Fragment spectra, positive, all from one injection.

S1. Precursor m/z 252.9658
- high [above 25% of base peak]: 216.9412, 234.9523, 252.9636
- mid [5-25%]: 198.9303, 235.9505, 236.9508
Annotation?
Likely inorganic or metal-containing ion. (p = 0.80). It comes off at 0.8 min.

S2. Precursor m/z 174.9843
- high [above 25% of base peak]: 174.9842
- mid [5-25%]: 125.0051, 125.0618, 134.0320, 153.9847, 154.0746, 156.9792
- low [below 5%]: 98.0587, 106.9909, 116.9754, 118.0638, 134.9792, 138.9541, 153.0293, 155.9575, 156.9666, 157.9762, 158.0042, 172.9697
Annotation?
Likely inorganic or metal-containing ion. This scan alone may not settle the call. (p = 0.64). It comes off at 1.0 min.

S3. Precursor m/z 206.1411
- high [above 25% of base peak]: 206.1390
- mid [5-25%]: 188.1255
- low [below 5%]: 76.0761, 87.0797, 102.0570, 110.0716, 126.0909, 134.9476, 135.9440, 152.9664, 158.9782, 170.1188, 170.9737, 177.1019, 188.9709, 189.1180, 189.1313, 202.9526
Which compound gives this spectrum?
Composition C9H20NO4+; not identified further. This scan alone may not settle the call. It comes off at 0.8 min.

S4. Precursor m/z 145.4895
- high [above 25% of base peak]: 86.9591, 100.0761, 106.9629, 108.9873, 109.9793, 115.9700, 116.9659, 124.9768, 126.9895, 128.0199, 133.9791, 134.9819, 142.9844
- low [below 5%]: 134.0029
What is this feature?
Likely inorganic or metal-containing ion. This scan alone may not settle the call. (p = 0.54). It comes off at 1.1 min.

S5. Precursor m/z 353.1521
- high [above 25% of base peak]: 219.0528, 237.0645 [C14H9N2O2+], 307.1436 [C19H19N2O2+ (loss of CH2O2)]
- mid [5-25%]: 173.0459, 191.0598 [C13H7N2+], 209.0698 [C13H9N2O+], 220.0638, 238.0724, 255.0462, 308.9043, 333.0200, 353.1516 [C20H21N2O4+ precursor]
- low [below 5%]: 171.0345, 215.0186, 273.0619, 274.9815, 308.1486
Identity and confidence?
Ion formula probably C20H21N2O4+. (p = 0.71). It comes off at 0.9 min.

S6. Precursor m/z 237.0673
- high [above 25% of base peak]: 219.0540, 237.0651 [C14H9N2O2+ precursor]
- mid [5-25%]: 191.0594 [C13H7N2+ (loss of CH2O2)], 207.0565 [C13H7N2O+ (loss of CH2O)], 209.0703 [C13H9N2O+ (loss of CO)]
- low [below 5%]: 133.0182, 151.0268, 173.0473, 210.0739, 214.9331, 220.0573
What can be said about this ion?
Ion C14H9N2O2+, likely [M+H]+ of C14H8N2O2; structure open. This scan alone may not settle the call. (p = 0.82). It comes off at 1.0 min.
Candidates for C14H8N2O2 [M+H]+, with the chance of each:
- O=c1[nH]c2cc3c4c(cccc4c2[nH]c1=O)C=C3, p=22%
- O=c1ccc2nc(O)cc3c4ccccc4n1c23, p=9%
- O=c1cccc(C#CC#Cc2cccc(=O)[nH]2)[nH]1, p=7%
- something else, p=62%

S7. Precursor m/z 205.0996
- high [above 25% of base peak]: 188.0716 [C11H10NO2+ (loss of NH3)]
- mid [5-25%]: 146.0607 [C9H8NO+ (loss of C2H5NO)], 189.0762, 205.0994 [C11H13N2O2+ precursor]
- low [below 5%]: 159.0932
Annotation?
Likely Tryptophan, NC(Cc1c[nH]c2ccccc12)C(=O)O (C11H12N2O2, [M+H]+). Likely class: Indoles and derivatives. (p = 0.82). It comes off at 1.1 min.
Candidates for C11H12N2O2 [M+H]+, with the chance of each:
- Tryptophan, NC(Cc1c[nH]c2ccccc12)C(=O)O, p=82%
- something else, p=18%

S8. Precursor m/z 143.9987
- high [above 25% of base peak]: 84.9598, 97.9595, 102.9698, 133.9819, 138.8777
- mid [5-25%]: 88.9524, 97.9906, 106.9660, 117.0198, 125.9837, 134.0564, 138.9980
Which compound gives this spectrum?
Likely inorganic or metal-containing ion. This scan alone may not settle the call. (p = 0.65). It comes off at 1.1 min.

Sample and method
Sample origin: Homo sapiens
MS platform: maXis
Extract: ethanol-water 1:1
Material: facial skin swab
Clinical group: healthy
Method: C18 reverse phase, ESI positive, maXis
Title: Shiseido skin samples
